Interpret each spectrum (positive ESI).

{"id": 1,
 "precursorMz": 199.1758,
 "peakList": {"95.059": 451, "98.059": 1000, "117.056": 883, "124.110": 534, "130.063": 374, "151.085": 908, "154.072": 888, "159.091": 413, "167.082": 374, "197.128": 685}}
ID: Formula: undetermined. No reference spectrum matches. Retention 309 s.

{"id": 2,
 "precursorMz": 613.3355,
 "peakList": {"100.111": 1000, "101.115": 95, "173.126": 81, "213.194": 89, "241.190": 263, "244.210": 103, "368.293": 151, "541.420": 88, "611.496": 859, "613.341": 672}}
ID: Best ion formula, uncertain: C26H54NaO14+. This ion alone may not settle the call. Some main peaks are unassigned, so the spectrum may be mixed. Retention 310 s.

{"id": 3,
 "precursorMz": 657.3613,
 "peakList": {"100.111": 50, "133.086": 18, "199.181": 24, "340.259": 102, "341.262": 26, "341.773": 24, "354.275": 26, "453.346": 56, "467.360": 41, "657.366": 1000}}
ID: Best ion formula, uncertain: C28H58NaO15+. This ion alone may not settle the call. Retention 314 s.

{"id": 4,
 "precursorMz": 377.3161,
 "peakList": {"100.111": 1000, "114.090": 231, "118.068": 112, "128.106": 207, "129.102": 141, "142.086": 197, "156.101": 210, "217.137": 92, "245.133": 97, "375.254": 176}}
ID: Small ions: 100.111 C6H14N+. Candidate ion formulas, none certain: C23H41N2O2+ (53% of fragment height). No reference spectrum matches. Retention 316 s.

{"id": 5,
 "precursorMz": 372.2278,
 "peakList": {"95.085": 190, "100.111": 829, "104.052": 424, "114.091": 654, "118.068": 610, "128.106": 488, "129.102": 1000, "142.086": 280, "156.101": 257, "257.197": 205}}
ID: Small ions: 100.111 C6H14N+. Candidate ion formulas, none certain: C18H34N3O3S+ (96% of fragment height). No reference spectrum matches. Retention 321 s.

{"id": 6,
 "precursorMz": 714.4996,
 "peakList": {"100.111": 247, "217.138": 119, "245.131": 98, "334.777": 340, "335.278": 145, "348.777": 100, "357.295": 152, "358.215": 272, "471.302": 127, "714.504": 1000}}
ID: Small ions: 100.111 C6H14N+. Formula: undetermined. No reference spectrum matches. Retention 321 s.

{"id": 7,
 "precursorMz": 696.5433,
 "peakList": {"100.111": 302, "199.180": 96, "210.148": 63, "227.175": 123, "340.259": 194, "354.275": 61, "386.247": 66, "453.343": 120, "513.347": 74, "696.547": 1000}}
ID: Best ion formula, uncertain: C35H70N9O5+. (p = 0.59). Retention 326 s.
Peaks:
100.111 C6H14N+
199.180 C11H23N2O+
210.148 C12H20NO2+
227.175 C12H23N2O2+
386.247 C16H32N7O4+
513.347 C23H45N8O5+
696.547 C35H70N9O5+ (precursor)

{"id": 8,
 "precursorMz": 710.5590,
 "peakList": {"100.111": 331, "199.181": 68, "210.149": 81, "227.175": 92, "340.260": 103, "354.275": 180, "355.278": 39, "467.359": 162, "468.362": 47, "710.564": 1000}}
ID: Best ion formula, uncertain: C36H72N9O5+. (p = 0.54). Retention 335 s.
Peaks:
100.111 C6H14N+
199.181 C11H23N2O+
210.149 C12H20NO2+
227.175 C12H23N2O2+
710.564 C36H72N9O5+ (precursor)

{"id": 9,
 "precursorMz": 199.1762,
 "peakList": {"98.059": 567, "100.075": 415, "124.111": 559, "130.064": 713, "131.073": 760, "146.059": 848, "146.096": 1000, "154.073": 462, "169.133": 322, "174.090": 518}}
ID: Formula: undetermined. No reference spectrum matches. Retention 337 s.

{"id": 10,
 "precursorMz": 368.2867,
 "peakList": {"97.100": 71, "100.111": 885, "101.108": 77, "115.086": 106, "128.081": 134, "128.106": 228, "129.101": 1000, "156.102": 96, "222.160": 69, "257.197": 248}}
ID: Small ions: 115.086 C5H11N2O+, 101.108 C5H13N2+, 100.111 C6H14N+, 97.100 C7H13+. Candidate ion formulas, none certain: C20H38N3O3+ (90% of fragment height). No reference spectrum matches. Retention 352 s.

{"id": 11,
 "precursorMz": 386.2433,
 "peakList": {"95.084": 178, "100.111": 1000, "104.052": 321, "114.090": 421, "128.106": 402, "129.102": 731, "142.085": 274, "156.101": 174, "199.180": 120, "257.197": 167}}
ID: Small ions: 100.111 C6H14N+. Candidate ion formulas, none certain: C19H36N3O3S+ (97% of fragment height). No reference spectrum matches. Retention 357 s.

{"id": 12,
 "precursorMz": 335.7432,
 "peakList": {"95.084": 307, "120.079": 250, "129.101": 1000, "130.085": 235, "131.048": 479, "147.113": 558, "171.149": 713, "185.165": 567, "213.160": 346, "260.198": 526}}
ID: Formula: undetermined. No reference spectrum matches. Retention 368 s.

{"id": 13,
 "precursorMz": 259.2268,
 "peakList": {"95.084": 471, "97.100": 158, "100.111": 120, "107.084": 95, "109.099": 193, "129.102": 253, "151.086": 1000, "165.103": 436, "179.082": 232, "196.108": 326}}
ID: Small ions: 97.100 C7H13+. Formula: undetermined. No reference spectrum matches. Retention 368 s.

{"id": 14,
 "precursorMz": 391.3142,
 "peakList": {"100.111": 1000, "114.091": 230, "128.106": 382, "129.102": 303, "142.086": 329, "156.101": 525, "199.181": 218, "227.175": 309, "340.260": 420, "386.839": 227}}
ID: Small ions: 100.111 C6H14N+. Formula: undetermined. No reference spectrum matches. Retention 374 s.

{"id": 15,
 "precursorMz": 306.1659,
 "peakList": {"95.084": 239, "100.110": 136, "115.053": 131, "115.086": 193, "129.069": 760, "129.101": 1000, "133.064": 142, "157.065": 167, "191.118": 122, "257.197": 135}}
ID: Small ions: 115.086 C5H11N2O+, 100.110 C6H14N+. Formula: undetermined. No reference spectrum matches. Retention 378 s.

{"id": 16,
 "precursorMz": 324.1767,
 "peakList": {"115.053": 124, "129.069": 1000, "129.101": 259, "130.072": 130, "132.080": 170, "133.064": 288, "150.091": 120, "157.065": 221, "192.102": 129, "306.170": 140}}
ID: Best ion formula, uncertain: C15H27NNaO5+. This ion alone may not settle the call. (p = 0.71). Retention 380 s.
Peaks:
115.053 C9H7+
129.069 C10H9+
132.080 C9H10N+
133.064 C9H9O+
150.091 C9H12NO+
157.065 C11H9O+

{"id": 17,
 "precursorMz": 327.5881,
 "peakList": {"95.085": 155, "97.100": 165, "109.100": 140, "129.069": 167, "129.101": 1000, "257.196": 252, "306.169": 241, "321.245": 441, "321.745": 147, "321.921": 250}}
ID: Small ions: 97.100 C7H13+. Formula: undetermined. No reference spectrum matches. Retention 384 s.

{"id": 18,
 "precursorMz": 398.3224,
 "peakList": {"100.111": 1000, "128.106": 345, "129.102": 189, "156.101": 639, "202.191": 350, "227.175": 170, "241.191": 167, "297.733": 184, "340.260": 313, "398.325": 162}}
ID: Small ions: 100.111 C6H14N+. Candidate ion formulas, none certain: C23H44NO4+ (68% of fragment height). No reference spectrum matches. Retention 387 s.

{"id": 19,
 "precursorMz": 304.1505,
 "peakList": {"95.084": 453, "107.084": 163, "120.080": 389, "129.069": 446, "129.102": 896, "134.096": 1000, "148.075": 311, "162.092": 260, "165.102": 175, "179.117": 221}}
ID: Formula: undetermined. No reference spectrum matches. Retention 389 s.

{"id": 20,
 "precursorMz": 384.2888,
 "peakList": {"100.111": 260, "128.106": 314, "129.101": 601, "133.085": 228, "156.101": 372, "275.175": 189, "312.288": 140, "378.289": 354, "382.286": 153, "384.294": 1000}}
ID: Small ions: 100.111 C6H14N+. Formula: undetermined. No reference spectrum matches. Retention 390 s.

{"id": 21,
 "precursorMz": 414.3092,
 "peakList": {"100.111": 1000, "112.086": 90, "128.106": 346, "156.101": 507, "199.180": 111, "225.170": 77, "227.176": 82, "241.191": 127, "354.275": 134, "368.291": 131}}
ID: Small ions: 100.111 C6H14N+. Candidate ion formulas, none certain: C25H40N3O2+ (93% of fragment height). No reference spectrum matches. Retention 391 s.

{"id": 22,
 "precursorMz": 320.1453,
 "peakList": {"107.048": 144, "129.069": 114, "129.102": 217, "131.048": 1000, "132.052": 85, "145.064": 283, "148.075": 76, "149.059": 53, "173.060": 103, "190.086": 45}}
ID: Formula: undetermined. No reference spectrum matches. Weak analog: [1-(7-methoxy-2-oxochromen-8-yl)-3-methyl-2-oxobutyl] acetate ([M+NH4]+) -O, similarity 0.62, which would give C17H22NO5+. Retention 392 s.

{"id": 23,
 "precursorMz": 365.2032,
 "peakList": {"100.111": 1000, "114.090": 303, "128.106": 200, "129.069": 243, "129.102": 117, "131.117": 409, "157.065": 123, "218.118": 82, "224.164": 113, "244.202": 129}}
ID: Small ions: 100.111 C6H14N+. Candidate ion formulas, none certain: C19H29N2O5+ (87% of fragment height). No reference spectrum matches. Retention 394 s.

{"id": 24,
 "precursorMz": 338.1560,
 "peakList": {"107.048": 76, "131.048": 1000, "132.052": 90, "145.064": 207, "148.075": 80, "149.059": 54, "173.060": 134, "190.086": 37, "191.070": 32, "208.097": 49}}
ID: Best ion formula, uncertain: C17H24NO6+. (p = 0.53). Retention 395 s.
Peaks:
107.048 C7H7O+
131.048 C9H7O+
145.064 C10H9O+
148.075 C9H10NO+
149.059 C9H9O2+
173.060 C11H9O2+
208.097 C11H14NO3+

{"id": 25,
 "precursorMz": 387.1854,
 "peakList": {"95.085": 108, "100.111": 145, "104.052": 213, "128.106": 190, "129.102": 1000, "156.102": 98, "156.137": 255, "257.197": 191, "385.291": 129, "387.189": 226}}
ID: Small ions: 100.111 C6H14N+. Formula: undetermined. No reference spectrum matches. Retention 396 s.

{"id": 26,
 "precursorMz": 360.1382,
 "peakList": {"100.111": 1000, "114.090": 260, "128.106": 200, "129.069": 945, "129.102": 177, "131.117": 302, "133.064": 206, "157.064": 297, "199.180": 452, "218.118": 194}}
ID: Small ions: 100.111 C6H14N+. Candidate ion formulas, none certain: C15H26N3O3S2+ (100% of fragment height). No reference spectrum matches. Retention 396 s.

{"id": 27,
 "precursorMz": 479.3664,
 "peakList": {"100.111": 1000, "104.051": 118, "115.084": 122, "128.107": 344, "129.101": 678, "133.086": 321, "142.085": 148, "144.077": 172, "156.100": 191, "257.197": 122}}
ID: Small ions: 115.084 C5H11N2O+, 100.111 C6H14N+. Candidate ion formulas, none certain: C24H51N2O7+ (86% of fragment height). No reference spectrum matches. Retention 405 s.

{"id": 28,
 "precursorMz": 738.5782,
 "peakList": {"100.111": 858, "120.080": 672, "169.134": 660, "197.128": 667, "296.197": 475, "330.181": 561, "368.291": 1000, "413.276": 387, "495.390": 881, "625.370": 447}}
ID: Small ions: 100.111 C6H14N+. Formula: undetermined. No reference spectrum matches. Retention 409 s.

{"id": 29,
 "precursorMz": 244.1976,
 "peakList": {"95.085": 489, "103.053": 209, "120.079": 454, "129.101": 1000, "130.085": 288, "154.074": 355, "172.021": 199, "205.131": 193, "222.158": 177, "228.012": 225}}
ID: Formula: undetermined. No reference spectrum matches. Retention 410 s.

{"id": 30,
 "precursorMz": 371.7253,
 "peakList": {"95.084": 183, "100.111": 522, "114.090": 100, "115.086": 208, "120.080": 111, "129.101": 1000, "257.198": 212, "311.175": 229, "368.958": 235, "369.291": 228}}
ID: Small ions: 115.086 C5H11N2O+, 100.111 C6H14N+. Formula: undetermined. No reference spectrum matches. Retention 412 s.

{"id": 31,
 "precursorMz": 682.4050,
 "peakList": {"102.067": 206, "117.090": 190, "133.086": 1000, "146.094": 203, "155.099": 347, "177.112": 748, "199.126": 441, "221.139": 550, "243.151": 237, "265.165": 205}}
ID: Candidate ion formulas, none certain: C36H61NO9P+ (92% of fragment height). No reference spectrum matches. Retention 416 s.

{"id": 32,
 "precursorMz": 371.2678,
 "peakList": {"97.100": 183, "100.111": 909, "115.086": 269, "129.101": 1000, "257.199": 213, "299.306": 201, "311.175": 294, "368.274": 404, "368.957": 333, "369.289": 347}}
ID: Small ions: 115.086 C5H11N2O+, 100.111 C6H14N+, 97.100 C7H13+. Formula: undetermined. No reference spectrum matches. Retention 416 s.

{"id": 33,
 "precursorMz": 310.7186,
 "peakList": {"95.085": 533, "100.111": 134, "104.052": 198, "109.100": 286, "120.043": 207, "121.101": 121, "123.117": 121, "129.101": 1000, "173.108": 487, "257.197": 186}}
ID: Small ions: 100.111 C6H14N+. Formula: undetermined. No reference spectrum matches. Retention 423 s.

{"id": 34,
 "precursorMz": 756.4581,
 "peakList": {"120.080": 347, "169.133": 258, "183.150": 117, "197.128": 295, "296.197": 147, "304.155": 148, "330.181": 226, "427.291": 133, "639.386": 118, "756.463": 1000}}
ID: Formula: undetermined. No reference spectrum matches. Retention 425 s.

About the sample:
Organism or sample type: Photorhabdus or Xenorhabdus
MS platform: impact
Preparation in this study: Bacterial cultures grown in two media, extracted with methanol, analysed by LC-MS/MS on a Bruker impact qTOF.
Extract: methanol
Material: bacterial culture extract
Method: Bruker impact qTOF LC-MS/MS
Project: PhotoXeno Thai screen
Repository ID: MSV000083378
